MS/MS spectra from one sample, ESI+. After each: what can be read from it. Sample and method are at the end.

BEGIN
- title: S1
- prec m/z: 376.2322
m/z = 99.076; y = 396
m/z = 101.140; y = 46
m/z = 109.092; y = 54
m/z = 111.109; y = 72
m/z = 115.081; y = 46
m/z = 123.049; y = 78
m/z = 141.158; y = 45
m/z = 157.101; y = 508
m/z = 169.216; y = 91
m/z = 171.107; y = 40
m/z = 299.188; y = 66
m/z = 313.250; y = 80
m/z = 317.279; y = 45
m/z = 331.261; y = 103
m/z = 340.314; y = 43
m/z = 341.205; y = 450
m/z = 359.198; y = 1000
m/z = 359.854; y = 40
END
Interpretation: Ion formula C18H34NO7+; adduct and structure open. A better scan would help confirm this. Much of the strong signal is not assigned to this ion. Retention 193 s.

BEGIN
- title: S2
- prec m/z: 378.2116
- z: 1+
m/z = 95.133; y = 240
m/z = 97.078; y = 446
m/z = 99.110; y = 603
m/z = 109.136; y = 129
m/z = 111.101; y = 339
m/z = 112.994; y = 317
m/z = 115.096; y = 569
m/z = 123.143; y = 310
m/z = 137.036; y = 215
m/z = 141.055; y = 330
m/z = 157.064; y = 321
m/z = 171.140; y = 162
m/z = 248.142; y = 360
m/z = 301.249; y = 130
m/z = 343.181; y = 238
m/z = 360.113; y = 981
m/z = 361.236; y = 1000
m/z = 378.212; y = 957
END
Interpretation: Tentative composition C17H32NO8+. A better scan would help confirm this. Much of the strong signal is not assigned to this ion. Retention 195 s.

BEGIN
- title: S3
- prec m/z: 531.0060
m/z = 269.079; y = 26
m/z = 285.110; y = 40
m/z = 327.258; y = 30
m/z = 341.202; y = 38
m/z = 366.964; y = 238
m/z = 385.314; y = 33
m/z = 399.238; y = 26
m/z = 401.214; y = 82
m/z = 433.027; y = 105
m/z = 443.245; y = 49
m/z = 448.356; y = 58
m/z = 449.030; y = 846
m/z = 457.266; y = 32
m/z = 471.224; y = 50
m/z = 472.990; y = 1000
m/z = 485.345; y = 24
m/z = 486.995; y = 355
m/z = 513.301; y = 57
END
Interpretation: Reads as inorganic or metal-containing ion. A better scan would help confirm this. Confidence 0.78. Retention 165 s.

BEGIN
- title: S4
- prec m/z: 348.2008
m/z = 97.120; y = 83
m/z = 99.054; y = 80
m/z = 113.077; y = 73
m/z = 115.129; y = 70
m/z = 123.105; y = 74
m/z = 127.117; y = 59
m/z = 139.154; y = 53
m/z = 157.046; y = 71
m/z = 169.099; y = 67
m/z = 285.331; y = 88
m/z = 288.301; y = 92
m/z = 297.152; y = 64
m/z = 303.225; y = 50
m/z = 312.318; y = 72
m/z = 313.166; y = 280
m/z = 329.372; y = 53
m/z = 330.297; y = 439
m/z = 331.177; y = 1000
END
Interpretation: Tentative composition C16H30NO7+. A better scan would help confirm this. Retention 189 s.

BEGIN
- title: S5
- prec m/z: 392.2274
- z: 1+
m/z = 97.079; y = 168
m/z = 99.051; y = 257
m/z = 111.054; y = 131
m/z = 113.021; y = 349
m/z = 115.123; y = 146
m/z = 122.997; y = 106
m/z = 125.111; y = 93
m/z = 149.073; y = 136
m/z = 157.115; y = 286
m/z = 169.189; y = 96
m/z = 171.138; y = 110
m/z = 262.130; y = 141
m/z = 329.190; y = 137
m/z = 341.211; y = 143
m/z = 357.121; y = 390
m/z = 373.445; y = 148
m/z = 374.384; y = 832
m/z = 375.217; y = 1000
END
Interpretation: Fragments with one fitting formula: 171.138 C10H19O2+, 115.123 C6H15N2+. Retention 199 s.

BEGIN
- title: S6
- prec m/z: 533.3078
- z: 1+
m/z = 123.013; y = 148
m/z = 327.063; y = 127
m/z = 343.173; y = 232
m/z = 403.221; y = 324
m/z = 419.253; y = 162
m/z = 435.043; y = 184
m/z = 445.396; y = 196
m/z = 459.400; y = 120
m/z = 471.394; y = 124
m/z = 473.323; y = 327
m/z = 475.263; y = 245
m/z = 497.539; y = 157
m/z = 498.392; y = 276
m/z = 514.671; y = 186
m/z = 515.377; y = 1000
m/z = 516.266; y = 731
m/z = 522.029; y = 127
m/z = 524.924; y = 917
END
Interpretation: Tentative composition C28H46NaO8+. A better scan would help confirm this. Retention 181 s.

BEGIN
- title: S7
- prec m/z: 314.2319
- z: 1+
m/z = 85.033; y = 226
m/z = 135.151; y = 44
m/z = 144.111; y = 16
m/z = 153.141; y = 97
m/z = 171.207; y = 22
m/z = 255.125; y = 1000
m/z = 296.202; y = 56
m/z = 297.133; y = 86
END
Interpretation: Ion formula C17H32NO4+; adduct and structure open. A better scan would help confirm this. Much of the strong signal is not assigned to this ion. Retention 190 s.

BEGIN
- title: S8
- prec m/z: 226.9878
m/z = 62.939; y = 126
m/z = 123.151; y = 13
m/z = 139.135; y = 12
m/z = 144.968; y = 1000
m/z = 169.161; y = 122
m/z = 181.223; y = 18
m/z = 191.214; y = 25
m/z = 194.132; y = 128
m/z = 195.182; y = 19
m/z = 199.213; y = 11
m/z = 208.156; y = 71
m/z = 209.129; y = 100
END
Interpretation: Likely salt cluster ion: C4H7O5Na4+. A better scan would help confirm this. Confidence 0.95. Retention 162 s.

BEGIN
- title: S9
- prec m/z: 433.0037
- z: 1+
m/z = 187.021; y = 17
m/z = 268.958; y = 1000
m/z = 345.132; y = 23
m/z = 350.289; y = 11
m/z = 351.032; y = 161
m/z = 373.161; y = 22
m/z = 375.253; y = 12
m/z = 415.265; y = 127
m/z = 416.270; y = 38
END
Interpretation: Likely salt cluster ion: C10H15O10Na6+. A better scan would help confirm this. Confidence 0.85. Retention 168 s.

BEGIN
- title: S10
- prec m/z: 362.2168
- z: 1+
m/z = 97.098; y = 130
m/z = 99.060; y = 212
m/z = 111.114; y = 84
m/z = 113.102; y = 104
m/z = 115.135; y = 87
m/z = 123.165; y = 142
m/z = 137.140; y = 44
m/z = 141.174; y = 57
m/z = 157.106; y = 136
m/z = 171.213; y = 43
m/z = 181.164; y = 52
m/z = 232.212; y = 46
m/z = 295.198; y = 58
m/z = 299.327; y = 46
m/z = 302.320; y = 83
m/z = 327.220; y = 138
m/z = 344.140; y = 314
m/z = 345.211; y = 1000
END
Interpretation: Ion formula C17H32NO7+; adduct and structure open. A better scan would help confirm this. Much of the strong signal is not assigned to this ion. Retention 184 s.

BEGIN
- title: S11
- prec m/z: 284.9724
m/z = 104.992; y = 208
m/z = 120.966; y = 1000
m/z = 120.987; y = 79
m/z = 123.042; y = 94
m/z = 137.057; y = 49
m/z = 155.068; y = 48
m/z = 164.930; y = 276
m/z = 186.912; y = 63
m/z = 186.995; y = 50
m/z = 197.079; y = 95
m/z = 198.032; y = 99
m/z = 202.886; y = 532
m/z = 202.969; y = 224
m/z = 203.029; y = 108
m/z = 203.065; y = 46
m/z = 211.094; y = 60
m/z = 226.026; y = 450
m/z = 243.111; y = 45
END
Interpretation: Reads as inorganic or metal-containing ion. Confidence 0.80. Retention 163 s.

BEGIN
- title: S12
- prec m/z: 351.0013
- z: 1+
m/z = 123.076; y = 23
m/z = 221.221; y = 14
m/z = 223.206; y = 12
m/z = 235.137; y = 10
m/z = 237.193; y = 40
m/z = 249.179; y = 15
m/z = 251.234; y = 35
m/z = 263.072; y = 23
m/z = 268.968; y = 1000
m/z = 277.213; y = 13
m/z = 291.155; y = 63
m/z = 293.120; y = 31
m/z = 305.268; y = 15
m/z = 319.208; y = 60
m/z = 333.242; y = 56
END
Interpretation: Likely salt cluster ion: C8H12O8Na5+. A better scan would help confirm this. Confidence 0.86. Retention 161 s.

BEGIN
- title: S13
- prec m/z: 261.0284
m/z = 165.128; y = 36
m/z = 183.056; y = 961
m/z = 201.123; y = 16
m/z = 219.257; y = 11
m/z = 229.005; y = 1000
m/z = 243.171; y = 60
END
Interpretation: Reads as metal adduct ion. A better scan would help confirm this. Confidence 0.71. Retention 151 s.

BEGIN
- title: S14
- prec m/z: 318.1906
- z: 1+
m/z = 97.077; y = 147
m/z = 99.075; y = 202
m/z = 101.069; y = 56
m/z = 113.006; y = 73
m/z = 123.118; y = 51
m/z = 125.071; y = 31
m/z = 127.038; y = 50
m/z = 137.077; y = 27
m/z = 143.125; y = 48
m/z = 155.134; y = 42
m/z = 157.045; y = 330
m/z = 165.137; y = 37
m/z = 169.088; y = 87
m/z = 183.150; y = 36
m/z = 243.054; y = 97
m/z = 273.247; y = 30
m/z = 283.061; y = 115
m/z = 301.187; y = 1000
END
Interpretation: Ion formula C15H28NO6+; adduct and structure open. A better scan would help confirm this. Confidence 0.96. Retention 175 s.
Annotated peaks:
m/z 127.038 C6H7O3+

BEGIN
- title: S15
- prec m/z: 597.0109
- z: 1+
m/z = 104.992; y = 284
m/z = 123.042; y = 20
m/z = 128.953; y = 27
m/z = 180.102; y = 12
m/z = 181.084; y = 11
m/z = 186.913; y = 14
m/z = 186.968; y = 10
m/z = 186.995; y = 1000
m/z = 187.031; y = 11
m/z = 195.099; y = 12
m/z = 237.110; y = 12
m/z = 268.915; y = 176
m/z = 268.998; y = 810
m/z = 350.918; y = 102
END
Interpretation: Likely salt cluster ion: C14H21O14Na8+. Confidence 0.94. Retention 159 s.

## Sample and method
Organism or sample type: Homo sapiens
MS platform: LTQ Velos ETD
Material: blood plasma
Method: LC-MS/MS lipidomics positive mode
Clinical group: reference population, no known metabolic disease
Data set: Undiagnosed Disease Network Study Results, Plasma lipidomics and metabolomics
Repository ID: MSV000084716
